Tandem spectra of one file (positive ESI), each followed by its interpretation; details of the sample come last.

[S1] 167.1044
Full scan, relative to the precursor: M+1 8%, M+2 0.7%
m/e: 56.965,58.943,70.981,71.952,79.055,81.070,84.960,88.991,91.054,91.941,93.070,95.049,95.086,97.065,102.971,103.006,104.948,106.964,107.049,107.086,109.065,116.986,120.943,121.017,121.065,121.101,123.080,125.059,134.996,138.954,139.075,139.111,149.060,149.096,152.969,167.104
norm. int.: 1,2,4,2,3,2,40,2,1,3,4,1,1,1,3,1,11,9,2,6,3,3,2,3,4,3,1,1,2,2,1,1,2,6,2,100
Fragments with one fitting formula: 93.070 C7H9+. tR 5.8 min. Energy setting: 40.

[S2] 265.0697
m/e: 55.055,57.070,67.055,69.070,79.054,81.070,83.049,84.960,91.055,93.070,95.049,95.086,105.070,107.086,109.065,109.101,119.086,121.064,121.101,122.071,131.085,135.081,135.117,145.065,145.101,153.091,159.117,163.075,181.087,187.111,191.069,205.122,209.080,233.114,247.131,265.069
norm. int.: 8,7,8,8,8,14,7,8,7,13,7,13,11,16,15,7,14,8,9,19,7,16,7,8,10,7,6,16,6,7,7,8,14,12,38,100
Composition C12H10N4NaO2+; not identified further. This ion alone may not settle the call. The spectrum may be mixed. tR 5.8 min. Energy setting: 40.

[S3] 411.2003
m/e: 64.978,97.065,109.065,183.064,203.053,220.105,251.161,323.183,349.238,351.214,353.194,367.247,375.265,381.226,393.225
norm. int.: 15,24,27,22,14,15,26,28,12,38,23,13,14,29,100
Fragments with one fitting formula: 109.065 C7H9O+, 97.065 C6H9O+. The spectrum may be mixed. tR 5.8 min. Energy setting: 40.

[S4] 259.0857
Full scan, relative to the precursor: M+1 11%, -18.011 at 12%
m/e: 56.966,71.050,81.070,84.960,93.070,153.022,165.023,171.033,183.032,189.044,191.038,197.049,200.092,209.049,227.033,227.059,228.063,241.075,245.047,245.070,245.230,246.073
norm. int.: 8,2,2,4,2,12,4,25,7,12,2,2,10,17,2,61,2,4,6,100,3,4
Reads as metal adduct ion. Estimated probability 0.89. tR 5.8 min. Energy setting: 40.

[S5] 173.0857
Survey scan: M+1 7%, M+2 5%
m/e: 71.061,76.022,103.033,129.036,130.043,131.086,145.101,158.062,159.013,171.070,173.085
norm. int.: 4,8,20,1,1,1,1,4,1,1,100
Likely 3-N,3-N,5-N,5-N-tetramethyl-1,2,4-thiadiazole-3,5-diamine, CN(C)c1nsc(N(C)C)n1 (C6H12N4S, [M+H]+). Class: Organonitrogen compounds. Estimated probability 0.75. tR 5.8 min. Energy setting: 40.
Peak formulas, by exact mass: 173.085 C6H13N4S+ (precursor); 130.043 C4H8N3S+; 103.033 C3H7N2S+; 76.022 C2H6NS+; 71.061 C3H7N2+
Structure candidates for C6H12N4S [M+H]+, most likely first: 3-N,3-N,5-N,5-N-tetramethyl-1,2,4-thiadiazole-3,5-diamine, CN(C)c1nsc(N(C)C)n1: 75%; something else: 25%

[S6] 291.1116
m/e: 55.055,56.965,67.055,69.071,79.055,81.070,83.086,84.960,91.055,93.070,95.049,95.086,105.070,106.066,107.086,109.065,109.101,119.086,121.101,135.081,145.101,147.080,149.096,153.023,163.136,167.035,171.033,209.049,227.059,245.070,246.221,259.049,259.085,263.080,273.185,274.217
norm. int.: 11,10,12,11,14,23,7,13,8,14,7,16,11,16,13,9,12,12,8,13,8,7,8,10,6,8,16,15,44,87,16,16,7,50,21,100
Neutral losses: C2H4 to 263.080, C2H6O to 245.070. Fragments with one fitting formula: 145.101 C11H13+, 135.081 C9H11O+, 121.101 C9H13+, 119.086 C9H11+, 109.101 C8H13+, 109.065 C7H9O+, 107.086 C8H11+, 106.066 C7H8N+, 105.070 C8H9+, 95.086 C7H11+, 95.049 C6H7O+, 93.070 C7H9+, 91.055 C7H7+, 83.086 C6H11+, 81.070 C6H9+, 79.055 C6H7+, 69.071 C5H9+, 67.055 C5H7+, 55.055 C4H7+. The spectrum may be mixed. tR 5.8 min. Energy setting: 40.

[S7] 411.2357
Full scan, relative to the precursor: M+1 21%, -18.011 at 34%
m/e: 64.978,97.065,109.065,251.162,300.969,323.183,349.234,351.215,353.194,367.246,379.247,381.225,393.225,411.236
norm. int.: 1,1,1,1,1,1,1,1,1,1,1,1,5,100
Ion C20H36NaO7+, likely [M+Na]+ of C20H36O7; structure open. Estimated probability 0.81. tR 5.9 min. Energy setting: 40.
Peak formulas, by exact mass: 411.236 C20H36NaO7+ (precursor); 393.225 C20H34NaO6+; 381.225 C19H34NaO6+; 367.246 C19H36NaO5+; 353.194 C17H30NaO6+; 351.215 C18H32NaO5+; 323.183 C16H28NaO5+; 251.162 C13H24NaO3+; 109.065 C7H9O+; 97.065 C6H9O+

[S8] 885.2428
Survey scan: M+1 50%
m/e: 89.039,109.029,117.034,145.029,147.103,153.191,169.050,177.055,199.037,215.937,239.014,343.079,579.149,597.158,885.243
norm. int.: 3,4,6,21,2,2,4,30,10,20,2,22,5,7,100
Tentatively COc1cc(C=CC(=O)OCC2OC(COC(C)=O)(OC3OC(COC(C)=O)C(OC(C)=O)C(O)C3OC(C)=O)C(OC(=O)C=Cc3ccc(O)c(OC)c3)C2O)ccc1O or a related isomer (C40H46O21, [M+Na]+). Class: Carboxylic acids and derivatives. Estimated probability 0.52. tR 5.8 min. Energy setting: 40.
Peak formulas, by exact mass: 885.243 C40H46NaO21+ (precursor); 597.158 C28H30NaO13+; 343.079 C16H16NaO7+; 199.037 C10H8NaO3+; 177.055 C10H9O3+; 169.050 C8H9O4+; 145.029 C9H5O2+; 117.034 C8H5O+; 109.029 C6H5O2+; 89.039 C7H5+
Structure candidates for C40H46O21 [M+Na]+, most likely first: COc1cc(C=CC(=O)OCC2OC(COC(C)=O)(OC3OC(COC(C)=O)C(OC(C)=O)C(O)C3OC(C)=O)C(OC(=O)C=Cc3ccc(O)c(OC)c3)C2O)ccc1O: 52%; COc1cc(C=CC(=O)OCC2OC(COC(C)=O)(OC3OC(COC(C)=O)C(OC(C)=O)C(OC(C)=O)C3O)C(OC(=O)C=Cc3ccc(O)c(OC)c3)C2O)ccc1O: 10%; COc1cc(C=CC(=O)OCC2OC(COC(C)=O)(OC3OC(COC(C)=O)C(O)C(OC(C)=O)C3OC(C)=O)C(OC(=O)C=Cc3ccc(O)c(OC)c3)C2O)ccc1O: 8%; COc1cc(C=CC(=O)OCC2OC(CO)(OC3OC(COC(C)=O)C(OC(C)=O)C(OC(C)=O)C3OC(C)=O)C(OC(=O)C=Cc3ccc(O)c(OC)c3)C2O)ccc1O: 5%; something else: 25%

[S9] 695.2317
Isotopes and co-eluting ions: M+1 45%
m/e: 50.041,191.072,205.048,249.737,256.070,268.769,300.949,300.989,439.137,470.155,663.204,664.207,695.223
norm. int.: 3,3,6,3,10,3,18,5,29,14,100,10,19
Ion C34H40NaO14+, likely [M+Na]+ of C34H40O14; structure open. Class: Furanoid lignans. Estimated probability 0.80. tR 5.9 min. Energy setting: 40.
Peak formulas, by exact mass: 663.204 C33H36NaO13+; 470.155 C23H27NaO9+•; 439.137 C22H24NaO8+; 205.048 C9H10NaO4+

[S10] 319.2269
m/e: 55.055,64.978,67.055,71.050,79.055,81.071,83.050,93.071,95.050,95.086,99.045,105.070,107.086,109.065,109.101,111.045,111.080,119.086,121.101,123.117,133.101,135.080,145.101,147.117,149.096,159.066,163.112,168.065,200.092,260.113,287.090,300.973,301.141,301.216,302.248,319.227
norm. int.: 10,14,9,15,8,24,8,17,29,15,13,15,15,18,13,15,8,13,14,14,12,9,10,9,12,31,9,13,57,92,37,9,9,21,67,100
Composition C20H31O3+; not identified further. The spectrum may be mixed. tR 5.8 min. Energy setting: 40.

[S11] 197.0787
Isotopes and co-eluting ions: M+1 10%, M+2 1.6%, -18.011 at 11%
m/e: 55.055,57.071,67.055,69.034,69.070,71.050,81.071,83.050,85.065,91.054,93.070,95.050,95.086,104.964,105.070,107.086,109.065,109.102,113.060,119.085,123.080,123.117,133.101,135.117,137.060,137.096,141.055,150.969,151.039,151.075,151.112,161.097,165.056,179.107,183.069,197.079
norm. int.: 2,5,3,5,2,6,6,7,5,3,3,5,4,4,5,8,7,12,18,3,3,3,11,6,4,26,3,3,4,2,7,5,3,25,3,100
Best ion formula, uncertain: C8H14NaO4+. Estimated probability 0.59. tR 5.8 min. Energy setting: 40.
Peak formulas, by exact mass: 197.079 C8H14NaO4+ (precursor); 141.055 C7H9O3+; 137.060 C8H9O2+; 123.080 C8H11O+; 113.060 C6H9O2+; 109.065 C7H9O+; 105.070 C8H9+; 95.086 C7H11+; 95.050 C6H7O+; 93.070 C7H9+; 91.054 C7H7+; 85.065 C5H9O+; 83.050 C5H7O+; 81.071 C6H9+; 71.050 C4H7O+; 69.070 C5H9+; 69.034 C4H5O+; 67.055 C5H7+; 57.071 C4H9+; 55.055 C4H7+

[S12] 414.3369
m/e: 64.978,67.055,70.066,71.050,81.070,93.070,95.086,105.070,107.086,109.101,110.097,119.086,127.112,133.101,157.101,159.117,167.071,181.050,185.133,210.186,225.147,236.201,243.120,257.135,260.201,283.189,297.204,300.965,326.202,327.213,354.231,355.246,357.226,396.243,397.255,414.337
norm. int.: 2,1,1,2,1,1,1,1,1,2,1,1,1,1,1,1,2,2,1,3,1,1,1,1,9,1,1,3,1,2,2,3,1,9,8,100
Best ion formula, uncertain: C27H44NO2+. The spectrum may be mixed. tR 5.8 min. Energy setting: 40.

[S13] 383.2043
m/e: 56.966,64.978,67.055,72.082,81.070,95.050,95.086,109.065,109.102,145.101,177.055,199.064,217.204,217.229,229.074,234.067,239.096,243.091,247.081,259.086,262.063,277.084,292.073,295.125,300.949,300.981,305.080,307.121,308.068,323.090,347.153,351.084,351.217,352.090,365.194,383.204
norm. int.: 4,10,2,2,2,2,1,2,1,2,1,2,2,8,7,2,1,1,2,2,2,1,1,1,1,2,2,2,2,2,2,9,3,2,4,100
Best ion formula, uncertain: C18H32NaO7+. This ion alone may not settle the call. The spectrum may be mixed. tR 5.8 min. Energy setting: 40.

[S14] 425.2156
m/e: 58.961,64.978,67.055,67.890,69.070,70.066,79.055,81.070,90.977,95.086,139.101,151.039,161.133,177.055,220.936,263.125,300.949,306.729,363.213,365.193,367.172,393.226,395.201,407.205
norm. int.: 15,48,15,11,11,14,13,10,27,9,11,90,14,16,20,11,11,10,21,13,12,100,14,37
Neutral losses: H2O to 407.205. Fragments with one fitting formula: 161.133 C12H17+, 95.086 C7H11+, 81.070 C6H9+, 79.055 C6H7+, 69.070 C5H9+, 67.055 C5H7+. The spectrum may be mixed. tR 5.8 min. Energy setting: 40.

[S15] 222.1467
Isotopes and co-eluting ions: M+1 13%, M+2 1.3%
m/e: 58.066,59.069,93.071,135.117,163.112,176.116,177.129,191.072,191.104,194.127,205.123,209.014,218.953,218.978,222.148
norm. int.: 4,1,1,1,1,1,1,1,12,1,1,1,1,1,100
Best ion formula, uncertain: C11H21NNaO2+. Estimated probability 0.66. tR 5.8 min. Energy setting: 40.
Peak formulas, by exact mass: 222.148 C11H21NNaO2+ (precursor); 191.104 C10H16NaO2+; 163.112 C11H15O+; 135.117 C10H15+; 93.071 C7H9+; 58.066 C3H8N+

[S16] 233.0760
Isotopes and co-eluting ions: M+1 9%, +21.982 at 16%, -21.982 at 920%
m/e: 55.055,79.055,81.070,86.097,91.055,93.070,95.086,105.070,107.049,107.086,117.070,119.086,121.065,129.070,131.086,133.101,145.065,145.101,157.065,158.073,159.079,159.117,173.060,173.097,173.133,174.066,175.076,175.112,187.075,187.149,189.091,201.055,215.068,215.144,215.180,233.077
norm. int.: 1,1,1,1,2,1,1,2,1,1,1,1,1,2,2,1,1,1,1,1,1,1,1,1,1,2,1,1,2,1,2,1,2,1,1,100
Fragments with one fitting formula: 145.101 C11H13+, 133.101 C10H13+, 131.086 C10H11+, 129.070 C10H9+, 119.086 C9H11+, 117.070 C9H9+, 107.086 C8H11+, 107.049 C7H7O+, 105.070 C8H9+, 93.070 C7H9+, 91.055 C7H7+, 81.070 C6H9+, 79.055 C6H7+, 55.055 C4H7+. tR 5.8 min. Energy setting: 40.

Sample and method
Source: Triticum aestivum
MS platform: Thermo Q Exactive HF-X Orbitrap
Strain: Zhengmai 7698
Material: grain
Method: positive polarity, C18
Extract: 80% methanol
Sample metadata: sample source: wheat grains; cultivar: ZM7698
Title: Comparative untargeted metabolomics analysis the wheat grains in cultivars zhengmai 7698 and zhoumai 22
